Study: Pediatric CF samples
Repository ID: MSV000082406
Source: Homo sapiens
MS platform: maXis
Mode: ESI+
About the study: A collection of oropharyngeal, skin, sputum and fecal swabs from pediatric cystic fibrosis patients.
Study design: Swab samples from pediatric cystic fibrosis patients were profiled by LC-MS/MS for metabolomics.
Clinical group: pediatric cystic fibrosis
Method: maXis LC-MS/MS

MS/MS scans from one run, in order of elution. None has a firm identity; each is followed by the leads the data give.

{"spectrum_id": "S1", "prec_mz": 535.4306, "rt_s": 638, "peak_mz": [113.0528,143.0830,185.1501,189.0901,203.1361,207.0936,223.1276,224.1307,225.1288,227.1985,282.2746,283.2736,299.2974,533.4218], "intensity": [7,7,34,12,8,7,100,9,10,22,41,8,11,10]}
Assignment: Formula: undetermined. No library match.

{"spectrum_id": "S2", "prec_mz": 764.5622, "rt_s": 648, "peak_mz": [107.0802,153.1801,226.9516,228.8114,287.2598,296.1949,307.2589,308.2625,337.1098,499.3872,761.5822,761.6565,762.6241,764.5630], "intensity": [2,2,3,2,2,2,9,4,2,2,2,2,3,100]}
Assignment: Ion formula C42H79NNaO9+; adduct and structure open. This ion alone may not settle the call.

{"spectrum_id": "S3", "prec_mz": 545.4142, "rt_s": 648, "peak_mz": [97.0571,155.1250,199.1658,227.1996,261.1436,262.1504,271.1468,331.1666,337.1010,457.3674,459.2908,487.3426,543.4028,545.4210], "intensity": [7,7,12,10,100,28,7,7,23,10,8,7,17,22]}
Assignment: Ion formula probably C32H58NaO5+. A better scan would help confirm this.

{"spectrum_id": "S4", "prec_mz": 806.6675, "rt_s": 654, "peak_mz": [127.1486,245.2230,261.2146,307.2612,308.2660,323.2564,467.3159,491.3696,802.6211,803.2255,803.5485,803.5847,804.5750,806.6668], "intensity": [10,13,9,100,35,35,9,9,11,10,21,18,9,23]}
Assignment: Small ions: 127.1486 C9H19+. Formula: undetermined. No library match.

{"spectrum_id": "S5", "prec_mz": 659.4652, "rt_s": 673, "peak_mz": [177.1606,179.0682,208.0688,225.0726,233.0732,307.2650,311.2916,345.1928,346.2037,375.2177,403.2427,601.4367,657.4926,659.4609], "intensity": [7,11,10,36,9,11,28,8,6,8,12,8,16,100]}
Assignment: Formula: undetermined. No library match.

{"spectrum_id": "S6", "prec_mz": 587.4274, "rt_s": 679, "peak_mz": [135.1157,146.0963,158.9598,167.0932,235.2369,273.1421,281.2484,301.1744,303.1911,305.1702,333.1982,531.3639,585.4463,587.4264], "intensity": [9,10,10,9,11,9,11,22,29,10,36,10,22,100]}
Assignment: Neutral losses: C4H8 to 531.3639. Small ions: 146.0963 C10H12N+, 135.1157 C10H15+. Formula: undetermined. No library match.

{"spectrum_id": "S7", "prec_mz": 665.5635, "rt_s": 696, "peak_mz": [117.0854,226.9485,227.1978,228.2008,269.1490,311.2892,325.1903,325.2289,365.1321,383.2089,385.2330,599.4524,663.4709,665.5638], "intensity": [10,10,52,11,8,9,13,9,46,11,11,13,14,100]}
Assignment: Formula: undetermined. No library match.

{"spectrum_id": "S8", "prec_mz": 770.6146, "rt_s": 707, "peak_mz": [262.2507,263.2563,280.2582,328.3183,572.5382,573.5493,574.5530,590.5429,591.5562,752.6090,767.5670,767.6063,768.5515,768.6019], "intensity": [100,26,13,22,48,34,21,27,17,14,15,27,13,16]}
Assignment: Ion formula probably C44H84NO9+.

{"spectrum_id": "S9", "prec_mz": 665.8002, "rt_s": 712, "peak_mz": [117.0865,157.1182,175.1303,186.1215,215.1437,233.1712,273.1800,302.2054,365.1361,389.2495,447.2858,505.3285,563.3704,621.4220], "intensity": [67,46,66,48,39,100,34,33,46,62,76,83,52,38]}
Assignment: Formula: undetermined. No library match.

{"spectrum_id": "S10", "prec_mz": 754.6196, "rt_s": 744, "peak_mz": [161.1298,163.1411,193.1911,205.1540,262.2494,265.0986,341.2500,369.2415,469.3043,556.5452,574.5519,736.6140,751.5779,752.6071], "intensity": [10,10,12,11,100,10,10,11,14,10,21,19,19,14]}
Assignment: Ion formula probably C44H84NO8+. Some main peaks are unassigned, so the spectrum may be mixed.
